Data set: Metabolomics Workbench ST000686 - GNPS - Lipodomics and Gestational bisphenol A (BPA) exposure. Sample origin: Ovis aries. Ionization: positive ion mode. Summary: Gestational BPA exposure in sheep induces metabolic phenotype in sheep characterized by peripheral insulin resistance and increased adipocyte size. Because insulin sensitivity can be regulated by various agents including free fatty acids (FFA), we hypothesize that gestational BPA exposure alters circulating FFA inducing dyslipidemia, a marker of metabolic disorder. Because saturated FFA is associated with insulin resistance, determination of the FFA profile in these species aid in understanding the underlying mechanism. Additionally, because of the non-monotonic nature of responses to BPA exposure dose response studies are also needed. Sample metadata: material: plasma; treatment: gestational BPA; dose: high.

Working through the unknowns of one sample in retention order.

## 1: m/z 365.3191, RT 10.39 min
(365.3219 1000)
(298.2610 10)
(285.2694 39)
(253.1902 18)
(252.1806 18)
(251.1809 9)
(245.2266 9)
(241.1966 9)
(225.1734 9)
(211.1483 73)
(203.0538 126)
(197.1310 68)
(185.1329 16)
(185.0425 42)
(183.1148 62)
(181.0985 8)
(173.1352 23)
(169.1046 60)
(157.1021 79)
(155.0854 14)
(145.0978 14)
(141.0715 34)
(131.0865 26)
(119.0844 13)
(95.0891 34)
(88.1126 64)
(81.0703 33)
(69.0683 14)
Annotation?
Low-mass fragments fit 155.0854 C12H11+, 88.1126 C5H14N+, 81.0703 C6H9+, 69.0683 C5H9+. Formula: undetermined. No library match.

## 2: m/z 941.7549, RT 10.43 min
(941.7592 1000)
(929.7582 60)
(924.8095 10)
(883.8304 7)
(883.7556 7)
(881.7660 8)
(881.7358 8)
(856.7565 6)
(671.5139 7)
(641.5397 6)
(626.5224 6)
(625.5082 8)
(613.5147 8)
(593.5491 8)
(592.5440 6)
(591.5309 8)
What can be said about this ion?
Best ion formula, uncertain: C60H102NaO6+.
Peak assignments: 881.7358 = C58H98NaO4+ (C2H4O2 lost); 941.7592 = C60H102NaO6+ precursor

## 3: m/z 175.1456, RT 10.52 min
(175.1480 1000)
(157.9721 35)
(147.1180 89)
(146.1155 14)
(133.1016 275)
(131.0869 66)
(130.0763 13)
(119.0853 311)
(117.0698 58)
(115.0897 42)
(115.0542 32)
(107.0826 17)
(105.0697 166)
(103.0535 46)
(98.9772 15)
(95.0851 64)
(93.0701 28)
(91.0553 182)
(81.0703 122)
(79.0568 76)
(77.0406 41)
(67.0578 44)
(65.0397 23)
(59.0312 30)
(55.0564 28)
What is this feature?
Low-mass fragments fit 81.0703 C6H9+. Formula: undetermined. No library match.

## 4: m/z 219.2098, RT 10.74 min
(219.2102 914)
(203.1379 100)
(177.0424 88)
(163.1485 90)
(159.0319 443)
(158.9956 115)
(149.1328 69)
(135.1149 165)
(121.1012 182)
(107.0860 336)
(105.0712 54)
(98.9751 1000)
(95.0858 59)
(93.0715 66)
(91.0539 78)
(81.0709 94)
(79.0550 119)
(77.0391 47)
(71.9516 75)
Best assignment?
Best ion formula, uncertain: C16H27+.

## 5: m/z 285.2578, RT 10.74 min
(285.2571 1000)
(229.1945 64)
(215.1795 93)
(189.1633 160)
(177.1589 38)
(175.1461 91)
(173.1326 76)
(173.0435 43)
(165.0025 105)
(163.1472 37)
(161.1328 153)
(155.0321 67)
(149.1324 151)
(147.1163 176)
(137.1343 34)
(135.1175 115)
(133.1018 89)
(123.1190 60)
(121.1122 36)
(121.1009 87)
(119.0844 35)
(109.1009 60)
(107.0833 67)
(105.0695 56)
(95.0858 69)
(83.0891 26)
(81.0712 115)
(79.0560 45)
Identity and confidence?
[M+H-2H2O]+ of C21H36O2; best candidate, uncertain: pregnanediol, CC(O)C1CCC2C3CCC4CC(O)CCC4(C)C3CCC12C.
Peak assignments: 81.0712 = C6H9+; 95.0858 = C7H11+; 105.0695 = C8H9+; 109.1009 = C8H13+; 119.0844 = C9H11+; 121.1009 = C9H13+; 133.1018 = C10H13+; 135.1175 = C10H15+; 147.1163 = C11H15+; 149.1324 = C11H17+; 161.1328 = C12H17+; 163.1472 = C12H19+; 173.1326 = C13H17+; 189.1633 = C14H21+ (C7H12 lost); 215.1795 = C16H23+ (C5H10 lost); 229.1945 = C17H25+ (C4H8 lost); 285.2571 = C21H33+ precursor
Ranked candidates for C21H36O2 [M+H-2H2O]+: pregnanediol, CC(O)C1CCC2C3CCC4CC(O)CCC4(C)C3CCC12C 51%; not listed 49%

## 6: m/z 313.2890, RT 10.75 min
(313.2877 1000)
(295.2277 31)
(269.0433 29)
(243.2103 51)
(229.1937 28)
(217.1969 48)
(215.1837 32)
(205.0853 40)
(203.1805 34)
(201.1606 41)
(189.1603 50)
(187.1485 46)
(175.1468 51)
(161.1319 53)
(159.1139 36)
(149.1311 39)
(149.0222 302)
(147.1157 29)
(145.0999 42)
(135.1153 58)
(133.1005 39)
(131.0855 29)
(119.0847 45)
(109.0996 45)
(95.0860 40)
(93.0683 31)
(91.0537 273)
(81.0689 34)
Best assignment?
Low-mass fragments fit 131.0855 C10H11+, 95.0860 C7H11+. Formula: undetermined. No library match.

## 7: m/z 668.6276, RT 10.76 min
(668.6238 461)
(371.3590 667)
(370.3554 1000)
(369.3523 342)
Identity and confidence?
Best ion formula, uncertain: C41H82NO5+. This spectrum alone may not be enough to confirm it.

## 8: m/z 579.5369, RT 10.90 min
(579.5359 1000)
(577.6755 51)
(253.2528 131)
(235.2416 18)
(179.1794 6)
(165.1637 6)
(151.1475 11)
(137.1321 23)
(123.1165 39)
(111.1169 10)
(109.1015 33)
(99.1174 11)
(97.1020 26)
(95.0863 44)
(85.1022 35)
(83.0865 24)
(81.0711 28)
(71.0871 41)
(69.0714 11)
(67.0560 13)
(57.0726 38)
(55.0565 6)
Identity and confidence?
Best ion formula, uncertain: C37H71O4+.
Peak assignments: 81.0711 = C6H9+; 83.0865 = C6H11+; 85.1022 = C6H13+; 95.0863 = C7H11+; 97.1020 = C7H13+; 99.1174 = C7H15+; 109.1015 = C8H13+; 111.1169 = C8H15+; 123.1165 = C9H15+; 137.1321 = C10H17+; 151.1475 = C11H19+; 165.1637 = C12H21+; 179.1794 = C13H23+; 235.2416 = C17H31+; 253.2528 = C17H33O+; 579.5359 = C37H71O4+ precursor

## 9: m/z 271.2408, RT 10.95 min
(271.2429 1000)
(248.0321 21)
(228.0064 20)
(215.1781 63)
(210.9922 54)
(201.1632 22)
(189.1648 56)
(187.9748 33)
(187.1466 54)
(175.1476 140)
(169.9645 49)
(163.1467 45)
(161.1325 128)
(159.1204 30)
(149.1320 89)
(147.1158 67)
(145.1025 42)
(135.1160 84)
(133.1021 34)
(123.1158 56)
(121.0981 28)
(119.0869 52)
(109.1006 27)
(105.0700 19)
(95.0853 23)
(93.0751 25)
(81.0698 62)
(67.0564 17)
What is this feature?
Best ion formula, uncertain: C20H31+.
Peak assignments: 81.0698 = C6H9+; 95.0853 = C7H11+; 105.0700 = C8H9+; 109.1006 = C8H13+; 119.0869 = C9H11+; 123.1158 = C9H15+; 133.1021 = C10H13+; 135.1160 = C10H15+; 145.1025 = C11H13+; 147.1158 = C11H15+; 149.1320 = C11H17+; 161.1325 = C12H17+; 163.1467 = C12H19+; 175.1476 = C13H19+ (C7H12 lost); 187.1466 = C14H19+ (C6H12 lost); 189.1648 = C14H21+ (C6H10 lost); 201.1632 = C15H21+ (C5H10 lost); 215.1781 = C16H23+ (C4H8 lost); 271.2429 = C20H31+ precursor

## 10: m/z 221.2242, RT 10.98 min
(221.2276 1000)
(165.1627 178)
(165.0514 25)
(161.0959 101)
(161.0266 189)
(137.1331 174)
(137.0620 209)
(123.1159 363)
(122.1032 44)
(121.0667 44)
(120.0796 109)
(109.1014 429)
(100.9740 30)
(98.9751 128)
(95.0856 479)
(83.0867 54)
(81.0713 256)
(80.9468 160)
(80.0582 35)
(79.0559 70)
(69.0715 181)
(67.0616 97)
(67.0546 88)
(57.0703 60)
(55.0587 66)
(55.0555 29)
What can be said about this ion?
Low-mass fragments fit 57.0703 C4H9+. Formula: undetermined. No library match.

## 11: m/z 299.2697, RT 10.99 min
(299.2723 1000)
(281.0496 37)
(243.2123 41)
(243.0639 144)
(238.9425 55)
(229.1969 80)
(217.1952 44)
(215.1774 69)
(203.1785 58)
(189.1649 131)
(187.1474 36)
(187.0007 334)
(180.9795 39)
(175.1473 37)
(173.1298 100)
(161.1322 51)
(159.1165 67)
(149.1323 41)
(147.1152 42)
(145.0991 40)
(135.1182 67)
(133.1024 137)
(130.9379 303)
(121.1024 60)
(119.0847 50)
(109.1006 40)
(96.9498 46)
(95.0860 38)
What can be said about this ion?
Low-mass fragments fit 149.1323 C11H17+, 121.1024 C9H13+, 95.0860 C7H11+. Formula: undetermined. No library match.

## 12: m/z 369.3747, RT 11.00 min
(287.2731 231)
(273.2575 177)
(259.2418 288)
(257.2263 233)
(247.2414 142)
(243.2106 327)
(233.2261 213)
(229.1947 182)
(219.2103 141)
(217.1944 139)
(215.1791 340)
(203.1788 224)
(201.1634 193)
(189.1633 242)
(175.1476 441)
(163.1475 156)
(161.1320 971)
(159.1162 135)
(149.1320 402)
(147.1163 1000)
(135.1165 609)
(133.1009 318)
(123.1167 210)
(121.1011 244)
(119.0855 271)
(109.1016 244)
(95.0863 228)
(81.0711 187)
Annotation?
Low-mass fragments fit 123.1167 C9H15+, 121.1011 C9H13+, 119.0855 C9H11+, 109.1016 C8H13+, 95.0863 C7H11+, 81.0711 C6H9+. Formula candidates: C24H49O2+ (score 0.37, explains 69%). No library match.

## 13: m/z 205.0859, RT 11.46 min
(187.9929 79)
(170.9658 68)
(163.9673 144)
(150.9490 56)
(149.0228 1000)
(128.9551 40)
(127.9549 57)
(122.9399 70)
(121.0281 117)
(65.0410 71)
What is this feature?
[M+H-H2O]+ of C12H14O4; probably Monobutyl phthalate, CCCCOC(=O)c1ccccc1C(=O)O or a near isomer. Likely class: Benzene and substituted derivatives.
Peak assignments: 121.0281 = C7H5O2+ (C5H8O lost); 149.0228 = C8H5O3+ (C4H8 lost)
Ranked candidates for C12H14O4 [M+H-H2O]+: Monobutyl phthalate, CCCCOC(=O)c1ccccc1C(=O)O 39%; not listed 61%

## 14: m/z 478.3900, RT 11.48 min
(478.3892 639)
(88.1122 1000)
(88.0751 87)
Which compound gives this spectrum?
Best ion formula, uncertain: C29H52NO4+. A better scan would help confirm this.
Peak assignments: 88.0751 = C4H10NO+; 88.1122 = C5H14N+; 478.3892 = C29H52NO4+ precursor

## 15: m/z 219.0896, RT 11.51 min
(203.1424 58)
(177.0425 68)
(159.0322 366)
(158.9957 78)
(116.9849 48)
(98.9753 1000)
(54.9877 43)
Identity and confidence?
Likely metal adduct ion.
